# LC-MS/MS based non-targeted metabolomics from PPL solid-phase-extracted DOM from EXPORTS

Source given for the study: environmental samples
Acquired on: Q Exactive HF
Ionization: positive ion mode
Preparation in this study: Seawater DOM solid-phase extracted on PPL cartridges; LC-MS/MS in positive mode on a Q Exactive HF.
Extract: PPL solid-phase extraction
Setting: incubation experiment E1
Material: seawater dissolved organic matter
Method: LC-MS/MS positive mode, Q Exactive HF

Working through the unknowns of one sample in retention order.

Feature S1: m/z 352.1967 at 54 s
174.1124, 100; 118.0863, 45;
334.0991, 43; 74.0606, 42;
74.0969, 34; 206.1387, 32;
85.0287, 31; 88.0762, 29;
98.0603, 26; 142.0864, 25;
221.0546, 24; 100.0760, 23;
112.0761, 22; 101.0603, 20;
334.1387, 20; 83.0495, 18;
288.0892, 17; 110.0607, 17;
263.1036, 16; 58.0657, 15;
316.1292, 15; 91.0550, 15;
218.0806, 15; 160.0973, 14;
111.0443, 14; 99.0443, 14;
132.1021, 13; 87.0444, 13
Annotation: C15H30NO8+; most likely C15H29NO8 as [M+H]+. No structure assigned. A better scan would help confirm this.
Peak assignments: 58.0657 C3H8N+; 74.0606 C3H8NO+; 74.0969 C4H12N+; 83.0495 C5H7O+; 85.0287 C4H5O2+; 87.0444 C4H7O2+; 88.0762 C4H10NO+; 91.0550 C7H7+; 98.0603 C5H8NO+; 99.0443 C5H7O2+; 100.0760 C5H10NO+; 101.0603 C5H9O2+; 110.0607 C6H8NO+; 111.0443 C6H7O2+; 112.0761 C6H10NO+; 118.0863 C5H12NO2+; 132.1021 C6H14NO2+; 142.0864 C7H12NO2+; 160.0973 C7H14NO3+; 174.1124 C8H16NO3+; 206.1387 C9H20NO4+

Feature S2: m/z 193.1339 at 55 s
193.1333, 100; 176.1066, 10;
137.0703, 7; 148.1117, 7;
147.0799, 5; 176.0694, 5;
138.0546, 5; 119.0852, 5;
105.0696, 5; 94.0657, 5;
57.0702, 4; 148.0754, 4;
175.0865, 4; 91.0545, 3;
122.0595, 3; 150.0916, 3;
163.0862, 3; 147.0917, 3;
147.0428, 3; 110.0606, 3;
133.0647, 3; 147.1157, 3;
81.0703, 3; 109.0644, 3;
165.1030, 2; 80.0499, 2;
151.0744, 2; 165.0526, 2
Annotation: Best ion formula, uncertain: C11H17N2O+.
Peak assignments: 57.0702 C4H9+; 80.0499 C5H6N+; 81.0703 C6H9+; 91.0545 C7H7+; 94.0657 C6H8N+ (C5H9NO lost); 105.0696 C8H9+ (C3H8N2O lost); 109.0644 C7H9O+ (C4H8N2 lost); 110.0606 C6H8NO+ (C5H9N lost); 119.0852 C9H11+ (C2H6N2O lost); 122.0595 C7H8NO+ (C4H9N lost); 133.0647 C9H9O+ (C2H8N2 lost); 147.0799 C10H11O+ (CH6N2 lost); 147.0917 C9H11N2+ (C2H6O lost); 148.0754 C9H10NO+ (C2H7N lost); 148.1117 C10H14N+ (CH3NO lost); 150.0916 C9H12NO+ (C2H5N lost); 163.0862 C9H11N2O+ (C2H6 lost); 165.1030 C9H13N2O+ (C2H4 lost); 176.1066 C11H14NO+ (NH3 lost); 193.1333 C11H17N2O+ precursor

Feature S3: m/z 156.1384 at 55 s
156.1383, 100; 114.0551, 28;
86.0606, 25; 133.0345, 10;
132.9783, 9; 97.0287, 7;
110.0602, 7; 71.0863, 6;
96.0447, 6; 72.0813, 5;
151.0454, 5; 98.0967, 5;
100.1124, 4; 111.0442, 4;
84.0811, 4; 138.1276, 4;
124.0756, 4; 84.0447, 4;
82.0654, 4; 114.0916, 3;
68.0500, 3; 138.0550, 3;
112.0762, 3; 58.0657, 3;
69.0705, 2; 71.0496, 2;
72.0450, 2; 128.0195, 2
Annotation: Best ion formula, uncertain: C9H18NO+.

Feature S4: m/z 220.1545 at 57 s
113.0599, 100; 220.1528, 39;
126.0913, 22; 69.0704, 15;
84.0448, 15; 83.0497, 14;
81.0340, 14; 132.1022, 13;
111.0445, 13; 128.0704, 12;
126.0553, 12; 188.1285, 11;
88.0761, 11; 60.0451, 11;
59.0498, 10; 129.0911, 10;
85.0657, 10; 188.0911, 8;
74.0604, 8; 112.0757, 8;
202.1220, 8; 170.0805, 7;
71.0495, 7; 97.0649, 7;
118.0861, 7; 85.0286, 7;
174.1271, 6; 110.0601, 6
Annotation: Best ion formula, uncertain: C10H22NO4+. A better scan would help confirm this.
Peak assignments: 59.0498 C3H7O+; 60.0451 C2H6NO+; 69.0704 C5H9+; 71.0495 C4H7O+; 74.0604 C3H8NO+; 81.0340 C5H5O+; 83.0497 C5H7O+; 84.0448 C4H6NO+; 85.0286 C4H5O2+; 85.0657 C5H9O+; 88.0761 C4H10NO+; 97.0649 C6H9O+; 110.0601 C6H8NO+; 111.0445 C6H7O2+; 112.0757 C6H10NO+; 113.0599 C6H9O2+; 118.0861 C5H12NO2+; 126.0913 C7H12NO+ (C3H10O3 lost); 129.0911 C7H13O2+ (C3H9NO2 lost); 132.1022 C6H14NO2+ (C4H8O2 lost); 188.1285 C9H18NO3+ (CH4O lost); 220.1528 C10H22NO4+ precursor

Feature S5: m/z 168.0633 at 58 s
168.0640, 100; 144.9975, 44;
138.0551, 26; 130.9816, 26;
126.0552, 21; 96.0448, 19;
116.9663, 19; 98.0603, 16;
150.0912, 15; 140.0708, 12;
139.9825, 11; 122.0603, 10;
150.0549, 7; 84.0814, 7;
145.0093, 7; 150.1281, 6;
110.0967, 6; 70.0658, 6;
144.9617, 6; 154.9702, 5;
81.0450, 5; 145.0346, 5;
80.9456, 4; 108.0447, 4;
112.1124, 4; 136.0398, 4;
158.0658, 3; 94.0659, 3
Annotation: Small ions: 126.0552 C6H8NO2+, 98.0603 C5H8NO+, 96.0448 C5H6NO+, 84.0814 C5H10N+, 70.0658 C4H8N+. No formula scored well. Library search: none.

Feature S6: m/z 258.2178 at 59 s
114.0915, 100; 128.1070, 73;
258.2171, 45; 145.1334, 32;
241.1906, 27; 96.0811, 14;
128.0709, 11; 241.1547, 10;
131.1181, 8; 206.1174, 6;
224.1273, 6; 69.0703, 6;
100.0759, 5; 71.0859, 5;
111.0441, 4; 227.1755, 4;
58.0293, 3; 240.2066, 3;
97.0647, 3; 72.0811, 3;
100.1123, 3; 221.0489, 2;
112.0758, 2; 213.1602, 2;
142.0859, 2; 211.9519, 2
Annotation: [M+H]+ of C13H27N3O2; best candidate, uncertain: 6-amino-N-[6-(methylamino)-6-oxohexyl]hexanamide, CNC(=O)CCCCCNC(=O)CCCCCN.
Candidates for C13H27N3O2 [M+H]+, with the chance of each: 6-amino-N-[6-(methylamino)-6-oxohexyl]hexanamide, CNC(=O)CCCCCNC(=O)CCCCCN (55%); none of these (45%)
Peak assignments: 69.0703 C5H9+; 71.0859 C5H11+; 96.0811 C6H10N+; 100.0759 C5H10NO+; 111.0441 C6H7O2+; 114.0915 C6H12NO+; 128.0709 C6H10NO2+; 128.1070 C7H14NO+; 131.1181 C6H15N2O+; 145.1334 C7H17N2O+; 258.2171 C13H28N3O2+ precursor

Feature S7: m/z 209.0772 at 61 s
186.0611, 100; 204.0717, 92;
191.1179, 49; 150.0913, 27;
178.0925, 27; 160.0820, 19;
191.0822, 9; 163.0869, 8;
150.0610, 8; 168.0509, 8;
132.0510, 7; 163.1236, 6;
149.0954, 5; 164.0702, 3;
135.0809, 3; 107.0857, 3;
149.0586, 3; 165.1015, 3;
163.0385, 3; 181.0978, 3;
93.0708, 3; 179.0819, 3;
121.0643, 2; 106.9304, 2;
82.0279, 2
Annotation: No formula scored well. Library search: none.

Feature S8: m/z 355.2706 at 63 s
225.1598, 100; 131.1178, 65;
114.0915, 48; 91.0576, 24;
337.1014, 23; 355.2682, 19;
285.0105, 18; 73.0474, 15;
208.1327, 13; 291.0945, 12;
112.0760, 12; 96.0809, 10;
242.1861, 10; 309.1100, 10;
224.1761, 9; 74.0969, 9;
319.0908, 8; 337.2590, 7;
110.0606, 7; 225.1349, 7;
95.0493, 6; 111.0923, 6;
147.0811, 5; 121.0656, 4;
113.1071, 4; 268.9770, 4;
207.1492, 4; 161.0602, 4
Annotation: C18H35N4O3+; most likely C18H34N4O3 as [M+H]+. No structure assigned.
Peak assignments: 74.0969 C4H12N+; 95.0493 C6H7O+; 96.0809 C6H10N+; 110.0606 C6H8NO+; 111.0923 C6H11N2+; 112.0760 C6H10NO+; 113.1071 C6H13N2+; 114.0915 C6H12NO+; 121.0656 C8H9O+; 131.1178 C6H15N2O+; 147.0811 C10H11O+; 161.0602 C10H9O2+; 207.1492 C12H19N2O+; 208.1327 C10H16N4O+•; 224.1761 C12H22N3O+; 225.1349 C10H17N4O2+; 225.1598 C12H21N2O2+; 242.1861 C12H24N3O2+; 355.2682 C18H35N4O3+ precursor

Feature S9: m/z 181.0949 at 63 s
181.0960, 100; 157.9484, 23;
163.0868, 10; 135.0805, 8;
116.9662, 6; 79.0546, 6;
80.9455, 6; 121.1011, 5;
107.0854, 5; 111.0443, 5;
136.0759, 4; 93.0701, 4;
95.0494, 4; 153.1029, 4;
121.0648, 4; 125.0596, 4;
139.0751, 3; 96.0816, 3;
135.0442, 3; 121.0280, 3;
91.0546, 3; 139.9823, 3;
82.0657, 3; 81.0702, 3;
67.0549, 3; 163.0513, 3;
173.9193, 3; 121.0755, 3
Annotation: Composition C7H14N2NaO2+; not identified further. Another ion of the same compound would help confirm this.

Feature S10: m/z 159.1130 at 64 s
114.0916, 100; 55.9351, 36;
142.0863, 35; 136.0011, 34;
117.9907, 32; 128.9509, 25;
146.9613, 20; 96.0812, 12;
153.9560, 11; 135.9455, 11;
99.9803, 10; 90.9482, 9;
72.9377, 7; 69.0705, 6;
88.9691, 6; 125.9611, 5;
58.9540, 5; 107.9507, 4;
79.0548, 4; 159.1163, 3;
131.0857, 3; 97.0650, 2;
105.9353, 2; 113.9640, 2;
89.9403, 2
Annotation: Best ion formula, uncertain: C7H15N2O2+. This spectrum alone may not be enough to confirm it. Some main peaks are unassigned, so the spectrum may be mixed.

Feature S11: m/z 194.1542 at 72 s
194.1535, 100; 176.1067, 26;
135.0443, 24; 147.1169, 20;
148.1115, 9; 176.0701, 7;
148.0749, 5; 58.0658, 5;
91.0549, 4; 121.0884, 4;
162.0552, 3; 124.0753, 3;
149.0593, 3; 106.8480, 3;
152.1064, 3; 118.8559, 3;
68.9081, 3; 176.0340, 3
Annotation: Best ion formula, uncertain: C12H20NO+. A better scan would help confirm this.

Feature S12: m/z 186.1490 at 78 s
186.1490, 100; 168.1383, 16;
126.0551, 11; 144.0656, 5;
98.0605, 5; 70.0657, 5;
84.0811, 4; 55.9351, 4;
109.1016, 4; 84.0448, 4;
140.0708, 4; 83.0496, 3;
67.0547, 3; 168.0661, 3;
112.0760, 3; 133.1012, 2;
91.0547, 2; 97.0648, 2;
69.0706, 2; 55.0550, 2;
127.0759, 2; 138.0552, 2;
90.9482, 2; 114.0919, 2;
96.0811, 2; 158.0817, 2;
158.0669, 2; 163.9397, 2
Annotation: C10H20NO2+; most likely C10H19NO2 as [M+H]+. No structure assigned.
Peak assignments: 55.0550 C4H7+; 67.0547 C5H7+; 69.0706 C5H9+; 70.0657 C4H8N+; 83.0496 C5H7O+; 84.0448 C4H6NO+; 84.0811 C5H10N+; 91.0547 C7H7+ (C3H13NO2 lost); 96.0811 C6H10N+ (C4H10O2 lost); 97.0648 C6H9O+ (C4H11NO lost); 98.0605 C5H8NO+ (C5H12O lost); 109.1016 C8H13+ (C2H7NO2 lost); 112.0760 C6H10NO+ (C4H10O lost); 114.0919 C6H12NO+ (C4H8O lost); 127.0759 C7H11O2+ (C3H9N lost); 133.1012 C10H13+ (2 H2O + NH3 lost); 168.1383 C10H18NO+ (H2O lost); 186.1490 C10H20NO2+ precursor

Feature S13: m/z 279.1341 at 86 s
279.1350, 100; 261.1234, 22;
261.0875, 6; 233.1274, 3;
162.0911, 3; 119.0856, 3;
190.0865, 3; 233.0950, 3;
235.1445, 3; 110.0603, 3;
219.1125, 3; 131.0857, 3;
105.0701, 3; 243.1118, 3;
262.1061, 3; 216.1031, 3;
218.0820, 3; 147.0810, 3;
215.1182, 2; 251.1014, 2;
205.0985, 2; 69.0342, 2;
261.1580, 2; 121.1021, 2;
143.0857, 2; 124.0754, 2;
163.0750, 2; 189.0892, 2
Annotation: Best ion formula, uncertain: C14H19N2O4+.
Peak assignments: 69.0342 C4H5O+; 105.0701 C8H9+; 110.0603 C6H8NO+; 119.0856 C9H11+; 121.1021 C9H13+; 124.0754 C7H10NO+; 131.0857 C10H11+; 143.0857 C11H11+; 147.0810 C10H11O+; 162.0911 C10H12NO+; 163.0750 C10H11O2+; 190.0865 C11H12NO2+ (C3H7NO2 lost); 205.0985 C11H13N2O2+ (C3H6O2 lost); 215.1182 C13H15N2O+ (CH2O2 + H2O lost); 216.1031 C13H14NO2+ (CH5NO2 lost); 218.0820 C12H12NO3+ (C2H7NO lost); 219.1125 C12H15N2O2+ (C2H4O2 lost); 235.1445 C13H19N2O2+ (CO2 lost); 261.1234 C14H17N2O3+ (H2O lost); 279.1350 C14H19N2O4+ precursor

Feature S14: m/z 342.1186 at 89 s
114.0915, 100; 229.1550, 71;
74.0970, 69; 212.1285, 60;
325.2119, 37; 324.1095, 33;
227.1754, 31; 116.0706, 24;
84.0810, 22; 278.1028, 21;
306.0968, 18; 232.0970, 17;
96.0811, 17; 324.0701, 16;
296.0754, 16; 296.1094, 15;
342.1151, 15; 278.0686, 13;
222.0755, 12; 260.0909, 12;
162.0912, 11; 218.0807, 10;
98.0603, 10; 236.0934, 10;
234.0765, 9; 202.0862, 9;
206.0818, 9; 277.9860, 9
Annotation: C15H20NO8+; most likely C15H19NO8 as [M+H]+. No structure assigned. A better scan would help confirm this.
Peak assignments: 74.0970 C4H12N+; 84.0810 C5H10N+; 96.0811 C6H10N+; 98.0603 C5H8NO+; 114.0915 C6H12NO+; 116.0706 C5H10NO2+; 162.0912 C10H12NO+; 202.0862 C12H12NO2+; 206.0818 C11H12NO3+; 212.1285 C11H18NO3+; 218.0807 C12H12NO3+; 232.0970 C13H14NO3+; 234.0765 C12H12NO4+; 278.1028 C14H16NO5+ (CH2O2 + H2O lost); 324.1095 C15H18NO7+ (H2O lost)

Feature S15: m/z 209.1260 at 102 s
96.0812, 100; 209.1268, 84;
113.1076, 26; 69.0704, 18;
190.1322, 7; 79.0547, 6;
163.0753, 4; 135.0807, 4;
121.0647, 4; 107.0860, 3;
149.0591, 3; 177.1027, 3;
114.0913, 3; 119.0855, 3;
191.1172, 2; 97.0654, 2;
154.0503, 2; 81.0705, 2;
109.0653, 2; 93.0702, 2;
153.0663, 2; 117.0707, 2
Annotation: C9H18N2NaO2+; most likely C9H18N2O2 as [M+Na]+. No structure assigned. Another ion of the same compound would help confirm this.
Peak assignments: 69.0704 C5H9+; 79.0547 C6H7+; 96.0812 C6H10N+; 113.1076 C6H13N2+ (C3H5NaO2 lost); 209.1268 C9H18N2NaO2+ precursor
